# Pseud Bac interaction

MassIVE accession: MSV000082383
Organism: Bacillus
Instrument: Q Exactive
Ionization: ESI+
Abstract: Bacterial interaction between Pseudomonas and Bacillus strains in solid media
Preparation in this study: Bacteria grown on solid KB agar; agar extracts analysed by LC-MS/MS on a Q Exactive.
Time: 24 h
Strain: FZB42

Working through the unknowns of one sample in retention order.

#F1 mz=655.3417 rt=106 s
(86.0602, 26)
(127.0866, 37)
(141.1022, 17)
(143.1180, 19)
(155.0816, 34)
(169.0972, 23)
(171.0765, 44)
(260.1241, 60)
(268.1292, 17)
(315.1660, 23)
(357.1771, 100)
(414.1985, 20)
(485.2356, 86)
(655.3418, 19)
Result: Best ion formula, uncertain: C28H47N8O10+. Confidence 0.58.
Peak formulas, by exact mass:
  86.0602 = C4H8NO+
  141.1022 = C7H13N2O+
  143.1180 = C7H15N2O+
  169.0972 = C8H13N2O2+
  171.0765 = C7H11N2O3+
  260.1241 = C10H18N3O5+
  268.1292 = C12H18N3O4+
  414.1985 = C17H28N5O7+
  485.2356 = C20H33N6O8+ (C8H14N2O2 lost)
  655.3418 = C28H47N8O10+ precursor

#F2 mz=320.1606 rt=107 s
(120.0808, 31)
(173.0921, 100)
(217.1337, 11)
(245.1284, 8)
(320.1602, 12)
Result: Likely Phe-Pro-Gly, NC(Cc1ccccc1)C(=O)N1CCCC1C(=O)NCC(=O)O or a close isomer (C16H21N3O4, [M+H]+). Likely class: Carboxylic acids and derivatives. Confidence 0.81.
Peak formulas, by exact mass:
  120.0808 = C8H10N+
  173.0921 = C7H13N2O3+ (C9H9NO lost)
  217.1337 = C13H17N2O+ (C3H5NO3 lost)
  245.1284 = C14H17N2O2+ (C2H5NO2 lost)
  320.1602 = C16H22N3O4+ precursor
Ranked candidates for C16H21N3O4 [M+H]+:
  0.81 Phe-Pro-Gly, NC(Cc1ccccc1)C(=O)N1CCCC1C(=O)NCC(=O)O
  0.19 none of these

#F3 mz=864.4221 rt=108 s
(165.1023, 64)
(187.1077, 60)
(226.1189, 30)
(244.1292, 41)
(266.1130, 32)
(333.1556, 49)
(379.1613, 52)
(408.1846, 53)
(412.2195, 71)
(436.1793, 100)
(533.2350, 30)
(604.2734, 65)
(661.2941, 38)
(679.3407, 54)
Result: Fragments with one fitting formula: 165.1023 C9H13N2O+.

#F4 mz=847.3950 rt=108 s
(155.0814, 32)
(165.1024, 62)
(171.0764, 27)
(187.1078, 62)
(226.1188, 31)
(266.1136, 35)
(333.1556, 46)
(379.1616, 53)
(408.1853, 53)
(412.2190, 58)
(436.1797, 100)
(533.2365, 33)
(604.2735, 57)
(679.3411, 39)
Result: Fragments with one fitting formula: 171.0764 C7H11N2O3+, 165.1024 C9H13N2O+.

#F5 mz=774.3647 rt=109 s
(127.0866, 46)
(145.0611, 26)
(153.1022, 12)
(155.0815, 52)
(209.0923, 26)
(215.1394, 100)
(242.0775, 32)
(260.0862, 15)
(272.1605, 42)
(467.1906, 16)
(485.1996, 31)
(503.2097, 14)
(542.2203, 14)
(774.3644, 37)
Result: Fragments with one fitting formula: 153.1022 C8H13N2O+, 145.0611 C5H9N2O3+.

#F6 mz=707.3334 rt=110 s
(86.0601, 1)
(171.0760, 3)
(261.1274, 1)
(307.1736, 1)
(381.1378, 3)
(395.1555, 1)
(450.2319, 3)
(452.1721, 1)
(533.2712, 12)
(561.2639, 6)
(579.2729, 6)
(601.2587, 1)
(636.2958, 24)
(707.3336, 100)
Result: Best ion formula, uncertain: C29H48N8NaO11+. Confidence 0.82.
Peak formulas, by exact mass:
  86.0601 = C4H8NO+
  171.0760 = C7H11N2O3+
  452.1721 = C12H27N7NaO10+
  636.2958 = C26H43N7NaO10+ (C3H5NO lost)
  707.3336 = C29H48N8NaO11+ precursor

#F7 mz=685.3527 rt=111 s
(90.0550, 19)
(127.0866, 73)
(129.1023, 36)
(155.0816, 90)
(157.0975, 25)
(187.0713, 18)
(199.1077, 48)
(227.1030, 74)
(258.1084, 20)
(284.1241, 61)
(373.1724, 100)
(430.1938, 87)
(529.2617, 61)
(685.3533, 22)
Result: Best ion formula, uncertain: C29H49N8O11+. Confidence 0.67.
Peak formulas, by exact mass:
  90.0550 = C3H8NO2+
  129.1023 = C6H13N2O+
  157.0975 = C7H13N2O2+
  187.0713 = C7H11N2O4+
  199.1077 = C9H15N2O3+
  227.1030 = C10H15N2O4+
  258.1084 = C10H16N3O5+
  284.1241 = C12H18N3O5+
  430.1938 = C17H28N5O8+
  529.2617 = C22H37N6O9+ (C7H12N2O2 lost)
  685.3533 = C29H49N8O11+ precursor

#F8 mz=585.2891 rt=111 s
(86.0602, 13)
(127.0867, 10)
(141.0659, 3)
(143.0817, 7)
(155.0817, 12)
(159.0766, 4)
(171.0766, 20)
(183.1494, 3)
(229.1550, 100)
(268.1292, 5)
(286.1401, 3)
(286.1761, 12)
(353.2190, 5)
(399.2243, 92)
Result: Ion C25H41N6O10+, likely [M+H]+ of C25H40N6O10; structure open. Confidence 0.76.
Peak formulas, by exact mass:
  86.0602 = C4H8NO+
  143.0817 = C6H11N2O2+
  171.0766 = C7H11N2O3+
  229.1550 = C11H21N2O3+
  268.1292 = C12H18N3O4+
  286.1761 = C13H24N3O4+
  353.2190 = C17H29N4O4+
  399.2243 = C18H31N4O6+ (C7H10N2O4 lost)
